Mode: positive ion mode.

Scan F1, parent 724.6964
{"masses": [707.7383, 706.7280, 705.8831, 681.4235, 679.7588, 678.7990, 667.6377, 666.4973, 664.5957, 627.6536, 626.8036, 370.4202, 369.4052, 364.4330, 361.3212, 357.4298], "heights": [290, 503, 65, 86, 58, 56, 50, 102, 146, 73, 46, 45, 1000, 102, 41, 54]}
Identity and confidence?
Ion formula probably C49H90NO2+. This scan alone may not settle the call. Much of the strong signal is not assigned to this ion. Elutes at 74.2 min.

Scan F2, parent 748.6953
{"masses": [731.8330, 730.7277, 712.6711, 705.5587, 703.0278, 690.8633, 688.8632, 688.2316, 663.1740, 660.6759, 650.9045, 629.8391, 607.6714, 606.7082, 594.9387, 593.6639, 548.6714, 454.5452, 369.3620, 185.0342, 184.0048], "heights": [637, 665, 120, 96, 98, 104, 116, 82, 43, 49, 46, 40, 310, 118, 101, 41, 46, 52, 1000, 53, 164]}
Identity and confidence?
Ion formula probably C51H90NO2+. This scan alone may not settle the call. Elutes at 73.7 min.

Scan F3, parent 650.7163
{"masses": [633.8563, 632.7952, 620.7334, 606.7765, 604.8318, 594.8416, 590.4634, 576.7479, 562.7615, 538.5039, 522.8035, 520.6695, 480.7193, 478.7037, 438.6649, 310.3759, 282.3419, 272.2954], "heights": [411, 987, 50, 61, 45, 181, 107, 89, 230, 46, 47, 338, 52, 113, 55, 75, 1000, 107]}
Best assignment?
Likely inorganic or metal-containing ion. Confidence 0.65. Elutes at 74.0 min.

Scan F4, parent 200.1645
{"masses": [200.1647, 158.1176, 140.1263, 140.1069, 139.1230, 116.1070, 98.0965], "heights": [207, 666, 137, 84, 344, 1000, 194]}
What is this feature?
Ion C11H22NO2+, likely [M+H]+ of C11H21NO2; structure open. Confidence 0.74. Elutes at 74.4 min.
Peak formulas, by exact mass: 98.0965 C6H12N+; 116.1070 C6H14NO+ loss of C5H8O; 140.1069 C8H14NO+ loss of C3H8O; 158.1176 C8H16NO2+ loss of C3H6; 200.1647 C11H22NO2+ (precursor)

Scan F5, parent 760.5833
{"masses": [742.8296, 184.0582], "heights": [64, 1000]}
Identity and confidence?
Ion formula probably C42H83NO8P+. This scan alone may not settle the call. Elutes at 73.6 min.

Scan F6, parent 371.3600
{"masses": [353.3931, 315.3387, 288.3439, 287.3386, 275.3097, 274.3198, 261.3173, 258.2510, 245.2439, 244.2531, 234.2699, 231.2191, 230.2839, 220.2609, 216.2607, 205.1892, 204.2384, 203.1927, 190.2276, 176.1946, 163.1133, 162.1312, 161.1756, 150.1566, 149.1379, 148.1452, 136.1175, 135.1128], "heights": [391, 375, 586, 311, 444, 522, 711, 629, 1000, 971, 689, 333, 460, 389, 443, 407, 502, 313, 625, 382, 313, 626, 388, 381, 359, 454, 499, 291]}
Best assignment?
By mass alone: 161.1756 C7H21N4+, 148.1452 C6H18N3O+, 135.1128 C5H15N2O2+. Elutes at 73.7 min.

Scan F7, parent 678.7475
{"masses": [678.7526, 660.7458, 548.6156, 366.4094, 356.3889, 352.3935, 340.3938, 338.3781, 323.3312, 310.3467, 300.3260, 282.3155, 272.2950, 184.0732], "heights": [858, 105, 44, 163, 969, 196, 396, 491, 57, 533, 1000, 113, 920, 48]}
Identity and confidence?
Tentative formulas, best first: C46H96NO+ (91% of fragment height). Elutes at 74.5 min.

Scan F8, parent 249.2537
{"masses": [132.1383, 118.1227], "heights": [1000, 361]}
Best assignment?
By mass alone: 132.1383 C7H18NO+, 118.1227 C6H16NO+. Elutes at 74.5 min.

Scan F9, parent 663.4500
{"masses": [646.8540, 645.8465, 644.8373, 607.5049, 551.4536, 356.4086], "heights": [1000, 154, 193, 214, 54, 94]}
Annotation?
Composition C42H64O4P+; not identified further. This scan alone may not settle the call. Elutes at 74.4 min.

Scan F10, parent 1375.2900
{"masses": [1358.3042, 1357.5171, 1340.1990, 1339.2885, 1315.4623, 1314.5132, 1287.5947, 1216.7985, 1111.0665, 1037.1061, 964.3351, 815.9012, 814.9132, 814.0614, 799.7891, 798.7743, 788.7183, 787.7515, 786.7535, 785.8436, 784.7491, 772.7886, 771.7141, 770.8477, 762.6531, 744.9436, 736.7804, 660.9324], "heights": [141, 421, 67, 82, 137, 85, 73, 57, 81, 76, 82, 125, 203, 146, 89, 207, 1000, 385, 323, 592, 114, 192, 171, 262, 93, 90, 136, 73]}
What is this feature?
Ion formula probably C94H168NO4+. This ion alone may not settle the call. Much of the strong signal is not assigned to this ion. Elutes at 73.6 min.

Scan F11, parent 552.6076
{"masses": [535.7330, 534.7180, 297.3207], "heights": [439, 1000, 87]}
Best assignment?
Ion formula probably C37H78NO+. Elutes at 74.5 min.

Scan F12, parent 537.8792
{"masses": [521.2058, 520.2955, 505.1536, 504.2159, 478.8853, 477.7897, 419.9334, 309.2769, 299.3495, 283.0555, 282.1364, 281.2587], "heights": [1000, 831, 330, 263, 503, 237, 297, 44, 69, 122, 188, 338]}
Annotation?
Likely inorganic or metal-containing ion. This scan alone may not settle the call. Confidence 0.78. Elutes at 74.6 min.

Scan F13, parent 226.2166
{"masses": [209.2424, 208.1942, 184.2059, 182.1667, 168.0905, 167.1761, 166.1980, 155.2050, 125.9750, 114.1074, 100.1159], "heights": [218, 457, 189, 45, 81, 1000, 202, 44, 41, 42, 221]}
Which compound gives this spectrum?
Ion formula probably C14H28NO+. This scan alone may not settle the call. Much of the strong signal is not assigned to this ion. Elutes at 74.1 min.

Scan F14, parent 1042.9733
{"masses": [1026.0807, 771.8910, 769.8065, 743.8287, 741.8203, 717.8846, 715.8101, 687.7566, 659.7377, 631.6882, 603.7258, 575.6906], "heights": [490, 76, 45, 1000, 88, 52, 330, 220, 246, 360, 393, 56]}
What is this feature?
Ion formula probably C67H128NO6+. Elutes at 73.9 min.

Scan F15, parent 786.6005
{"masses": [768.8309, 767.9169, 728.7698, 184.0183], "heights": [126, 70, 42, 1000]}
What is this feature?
Ion formula probably C44H85NO8P+. This scan alone may not settle the call. Much of the strong signal is not assigned to this ion. Elutes at 74.2 min.

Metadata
Source: Homo sapiens
Instrument: LTQ Orbitrap Velos
Method: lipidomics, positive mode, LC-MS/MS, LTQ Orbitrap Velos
Material: primary human airway epithelial cells
Extract: MPLEx chloroform/methanol, lipid phase
Time: 36 h
Treatment: icMERS-CoV infection
Data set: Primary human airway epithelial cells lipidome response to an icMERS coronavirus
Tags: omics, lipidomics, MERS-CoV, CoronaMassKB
